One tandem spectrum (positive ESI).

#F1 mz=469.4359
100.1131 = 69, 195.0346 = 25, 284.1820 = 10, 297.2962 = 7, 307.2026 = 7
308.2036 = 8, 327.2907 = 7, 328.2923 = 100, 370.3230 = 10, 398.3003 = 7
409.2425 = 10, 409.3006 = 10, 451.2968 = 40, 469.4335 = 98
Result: Low-mass fragments fit 100.1131 C6H14N+. RT 2.0 min.

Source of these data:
Organism: Homo sapiens
Run details: method: positive mode QTOF; strain: Huh-7; material: cultured liver cells
Title: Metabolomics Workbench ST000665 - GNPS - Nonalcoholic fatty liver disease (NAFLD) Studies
